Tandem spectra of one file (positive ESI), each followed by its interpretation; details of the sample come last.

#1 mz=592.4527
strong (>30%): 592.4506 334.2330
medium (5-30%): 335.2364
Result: Ion C33H63NNaO6+, likely [M+Na]+ of C33H63NO6; structure open. RT = 722 s.
Ranked candidates for C33H63NO6 [M+Na]+: CC(C)CCCCCCCCCCC(CC(=O)NCC(=O)O)OC(=O)CC(O)CCCCCCCCCC(C)C (in silico) (12%); COC(=O)CNC(=O)CC(CCCCCCCCCC(C)C)OC(=O)CC(O)CCCCCCCCCC(C)C (in silico) (5%); none of these (83%)

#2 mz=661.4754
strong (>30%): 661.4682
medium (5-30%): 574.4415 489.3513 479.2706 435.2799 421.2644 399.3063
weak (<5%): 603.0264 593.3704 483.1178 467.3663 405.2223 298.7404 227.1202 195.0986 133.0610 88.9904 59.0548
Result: Ion C36H66N2NaO7+, likely [M+Na]+ of C36H66N2O7; structure open. A better scan would help confirm this. RT = 723 s.
Ranked candidates for C36H66N2O7 [M+Na]+: CC(C)CCCCCCCC=CCCC(=O)OC(CCCCCCCCCCC(C)C)CC(=O)NCC(=O)NC(CO)C(=O)O (33%); CCCCCC=CCCCCCCCC(=O)OC(CCCCCCCC)CCCCCCC(=O)NCC(=O)NC(CO)C(=O)O (8%); none of these (59%)

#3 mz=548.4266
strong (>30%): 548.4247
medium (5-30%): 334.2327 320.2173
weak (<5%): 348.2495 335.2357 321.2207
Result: Ion C31H59NNaO5+, likely [M+Na]+ of C31H59NO5; structure open. Class: Carboxylic acids and derivatives. RT = 745 s.
Ranked candidates for C31H59NO5 [M+Na]+: 2-(8-tridecanoyloxyhexadecanoylamino)acetic acid, CCCCCCCCCCCCC(=O)OC(CCCCCCCC)CCCCCCC(=O)NCC(=O)O (8%); 2-(8-tetradecanoyloxypentadecanoylamino)acetic acid, CCCCCCCCCCCCCC(=O)OC(CCCCCCC)CCCCCCC(=O)NCC(=O)O (4%); CCCCCCCCCCCCCC(CC(=O)NCC(=O)O)OC(=O)CCCCCCCCCCCC (in silico) (4%); none of these (84%)

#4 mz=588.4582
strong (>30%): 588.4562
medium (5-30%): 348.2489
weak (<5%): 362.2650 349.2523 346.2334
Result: Ion C34H63NNaO5+, likely [M+Na]+ of C34H63NO5; structure open. Class: Carboxylic acids and derivatives. RT = 781 s.
Ranked candidates for C34H63NO5 [M+Na]+: CC(C)CCCCCCCC=CCCC(=O)OC(CCCCCCCCCCCC(C)C)CC(=O)NCC(=O)O (30%); CCCCCC=CCCCCCCCC(=O)OC(CCCCCCCC)CCCCCCCC(=O)NCC(=O)O (14%); 2-[9-[(Z)-tetradec-9-enoyl]oxyoctadecanoylamino]acetic acid, CCCCC=CCCCCCCCC(=O)OC(CCCCCCCCC)CCCCCCCC(=O)NCC(=O)O (3%); none of these (53%)

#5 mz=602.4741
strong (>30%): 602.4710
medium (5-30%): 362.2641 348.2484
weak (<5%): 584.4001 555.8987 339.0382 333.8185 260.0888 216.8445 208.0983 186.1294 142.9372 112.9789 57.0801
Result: Tentatively COC(=O)CNC(=O)CC(CCCCCCCCCCCC(C)C)OC(=O)CCC=CCCCCCCCC(C)C or a related isomer (C35H65NO5, [M+Na]+). A better scan would help confirm this. RT = 811 s.
Ranked candidates for C35H65NO5 [M+Na]+: COC(=O)CNC(=O)CC(CCCCCCCCCCCC(C)C)OC(=O)CCC=CCCCCCCCC(C)C (64%); none of these (36%)

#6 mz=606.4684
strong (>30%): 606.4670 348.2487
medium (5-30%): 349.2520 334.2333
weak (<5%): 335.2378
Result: Ion formula probably C34H65NNaO6+. RT = 750 s

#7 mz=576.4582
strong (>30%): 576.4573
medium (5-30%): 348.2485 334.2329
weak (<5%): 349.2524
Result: Likely NAGly 15:0/16:0, CCCCCCCCCCCCCCC(=O)OC(CCCCCCCC)CCCCCCC(=O)NCC(=O)O or a close isomer (C33H63NO5, [M+Na]+). RT = 802 s.
Ranked candidates for C33H63NO5 [M+Na]+: NAGly 15:0/16:0, CCCCCCCCCCCCCCC(=O)OC(CCCCCCCC)CCCCCCC(=O)NCC(=O)O (13%); 2-(9-tetradecanoyloxyheptadecanoylamino)acetic acid, CCCCCCCCCCCCCC(=O)OC(CCCCCCCC)CCCCCCCC(=O)NCC(=O)O (6%); CC(C)CCCCCCCCCCCC(CC(=O)NCC(=O)O)OC(=O)CCCCCCCCCCC(C)C (5%); Topostin B-553, CCCCCCCCCCCCCC(CC(=O)NCC(=O)O)OC(=O)CCCCCCCCCCCC(C)C (3%); none of these (73%)

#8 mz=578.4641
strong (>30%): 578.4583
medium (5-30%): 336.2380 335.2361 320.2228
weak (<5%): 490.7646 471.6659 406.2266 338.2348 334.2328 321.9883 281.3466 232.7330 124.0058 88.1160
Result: Composition C33H63NNaO5+; not identified further. The selected precursor is its M+2 isotope peak. RT = 793 s

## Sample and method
Source given for the study: environmental samples
MS platform: LTQ Orbitrap Elite
Sample: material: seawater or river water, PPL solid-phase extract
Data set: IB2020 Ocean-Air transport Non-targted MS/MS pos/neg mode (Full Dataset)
